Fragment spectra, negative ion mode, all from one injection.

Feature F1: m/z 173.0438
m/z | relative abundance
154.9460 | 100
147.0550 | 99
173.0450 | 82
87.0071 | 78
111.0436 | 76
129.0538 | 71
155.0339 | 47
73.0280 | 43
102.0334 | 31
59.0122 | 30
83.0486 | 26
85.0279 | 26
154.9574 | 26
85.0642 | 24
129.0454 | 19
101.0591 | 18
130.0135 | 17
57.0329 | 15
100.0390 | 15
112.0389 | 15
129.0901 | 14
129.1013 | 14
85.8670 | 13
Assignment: Tentative composition C7H9O5-. The call may need more than this one scan. Some main peaks are unassigned, so the spectrum may be mixed. The spectrum may be mixed. Retention 218 s. CE 35.

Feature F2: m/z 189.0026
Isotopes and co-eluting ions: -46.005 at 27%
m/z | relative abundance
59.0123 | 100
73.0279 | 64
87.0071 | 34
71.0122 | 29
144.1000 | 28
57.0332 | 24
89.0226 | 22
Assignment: Tentative composition C6H5O7-. This scan alone may not settle the call. Some main peaks are unassigned, so the spectrum may be mixed. Retention 215 s. CE 35.

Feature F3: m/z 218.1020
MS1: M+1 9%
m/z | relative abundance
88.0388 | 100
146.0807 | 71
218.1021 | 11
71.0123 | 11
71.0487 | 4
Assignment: Best structure, with high confidence: pantothenic acid, CC(C)(CO)C(O)C(=O)NCCC(=O)O (C9H17NO5, [M-H]-). Retention 247 s. CE 35.

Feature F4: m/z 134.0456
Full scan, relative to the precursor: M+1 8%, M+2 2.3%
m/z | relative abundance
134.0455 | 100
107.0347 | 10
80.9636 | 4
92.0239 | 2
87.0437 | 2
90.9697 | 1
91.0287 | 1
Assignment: Precursor loses HCN to 107.0347. Fragments with one fitting formula: 107.0347 C3H7O4-. Retention 231 s. CE 35.

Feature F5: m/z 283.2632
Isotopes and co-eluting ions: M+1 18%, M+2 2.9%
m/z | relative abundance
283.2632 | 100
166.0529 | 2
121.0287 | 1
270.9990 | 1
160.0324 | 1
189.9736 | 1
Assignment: Tentative composition C18H35O2-. Retention 231 s. CE 35.

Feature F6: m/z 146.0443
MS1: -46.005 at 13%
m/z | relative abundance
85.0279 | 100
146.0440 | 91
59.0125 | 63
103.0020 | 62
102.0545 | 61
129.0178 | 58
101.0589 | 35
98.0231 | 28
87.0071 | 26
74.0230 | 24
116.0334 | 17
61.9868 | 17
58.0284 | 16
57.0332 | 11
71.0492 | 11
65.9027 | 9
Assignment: Precursor loses NH3 to 129.0178, CH2O to 116.0334, CO2 to 102.0545. Retention 237 s. CE 35.

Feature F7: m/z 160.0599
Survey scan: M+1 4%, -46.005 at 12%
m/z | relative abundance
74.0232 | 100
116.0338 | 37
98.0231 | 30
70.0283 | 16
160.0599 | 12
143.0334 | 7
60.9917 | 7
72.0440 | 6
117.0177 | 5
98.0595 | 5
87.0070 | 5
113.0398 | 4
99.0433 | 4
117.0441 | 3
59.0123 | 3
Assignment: Ion formula C6H10NO4-; adduct and structure open. Some main peaks are unassigned, so the spectrum may be mixed. Retention 244 s. CE 35.

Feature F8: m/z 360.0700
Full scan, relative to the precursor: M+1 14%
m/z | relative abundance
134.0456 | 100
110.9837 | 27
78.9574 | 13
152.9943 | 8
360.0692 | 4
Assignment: [M-H]- of C11H16N5O7P, probably COP(=O)(O)OCC1OC(n2cnc3c(N)ncnc32)C(O)C1O. Class: Purine nucleotides. Retention 235 s. CE 35.
Peak assignments: 134.0456 C4H8NO4-; 360.0692 precursor
Structure candidates for C11H16N5O7P [M-H]-, most likely first: COP(=O)(O)OCC1OC(n2cnc3c(N)ncnc32)C(O)C1O 72%; COP(=O)(O)OC1C(CO)OC(n2cnc3c(N)ncnc32)C1O 3%; something else 25%

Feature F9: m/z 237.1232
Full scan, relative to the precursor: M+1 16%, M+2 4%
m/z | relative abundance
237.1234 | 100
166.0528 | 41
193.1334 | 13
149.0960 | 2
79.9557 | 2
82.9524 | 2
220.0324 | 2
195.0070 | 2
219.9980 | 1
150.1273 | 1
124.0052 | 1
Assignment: Tentative composition C12H17N2O3-. This scan alone may not settle the call. Retention 243 s. CE 35.

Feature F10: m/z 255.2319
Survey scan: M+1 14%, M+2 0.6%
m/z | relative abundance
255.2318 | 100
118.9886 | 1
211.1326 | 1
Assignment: Tentative composition C16H31O2-. This scan alone may not settle the call. Retention 234 s. CE 35.

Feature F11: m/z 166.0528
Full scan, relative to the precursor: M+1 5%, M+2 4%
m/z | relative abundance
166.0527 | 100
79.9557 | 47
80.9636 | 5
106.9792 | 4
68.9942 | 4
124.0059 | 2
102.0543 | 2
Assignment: Likely inorganic or metal-containing ion. This scan alone may not settle the call. Retention 222 s. CE 35.

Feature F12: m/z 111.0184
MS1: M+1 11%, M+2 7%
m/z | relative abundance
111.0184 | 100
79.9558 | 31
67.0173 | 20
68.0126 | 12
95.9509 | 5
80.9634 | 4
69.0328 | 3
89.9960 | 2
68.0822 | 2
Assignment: Likely inorganic or metal-containing ion. This scan alone may not settle the call. Retention 215 s. CE 35.

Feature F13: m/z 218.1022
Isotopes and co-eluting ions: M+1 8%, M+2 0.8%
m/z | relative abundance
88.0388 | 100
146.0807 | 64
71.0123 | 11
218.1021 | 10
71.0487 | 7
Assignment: Best structure, with high confidence: pantothenic acid, CC(C)(CO)C(O)C(=O)NCCC(=O)O (C9H17NO5, [M-H]-). Retention 221 s. CE 35.

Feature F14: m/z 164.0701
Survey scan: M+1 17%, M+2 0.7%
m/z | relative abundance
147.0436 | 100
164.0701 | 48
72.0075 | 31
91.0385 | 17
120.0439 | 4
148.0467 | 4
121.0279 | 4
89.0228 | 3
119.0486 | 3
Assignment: Ion formula C9H10NO2-; adduct and structure open. This scan alone may not settle the call. Retention 241 s. CE 35.

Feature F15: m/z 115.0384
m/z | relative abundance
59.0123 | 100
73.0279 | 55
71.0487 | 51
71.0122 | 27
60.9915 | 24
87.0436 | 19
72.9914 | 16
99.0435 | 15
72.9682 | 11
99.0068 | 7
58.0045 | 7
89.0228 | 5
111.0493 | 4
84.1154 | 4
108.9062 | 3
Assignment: Precursor loses C2H2O to 73.0279, CO2 to 71.0487. The spectrum may be mixed. Retention 225 s. CE 35.

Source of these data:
Species: Mus musculus
MS platform: Thermo Q Exactive Orbitrap
Preparation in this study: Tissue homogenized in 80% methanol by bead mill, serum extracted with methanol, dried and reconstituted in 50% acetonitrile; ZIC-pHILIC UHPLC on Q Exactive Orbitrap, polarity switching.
Time: embryonic day 10
Treatment: 13C-glucose infusion of dam for 3 hours
Material: fetal heart
Genotype: Akita diabetic dam
Health: diabetic pregnancy (hyperglycemic)
Data set: Atlas of fetal metabolism during mid-to-late gestation and diabetic pregnancy!
Repository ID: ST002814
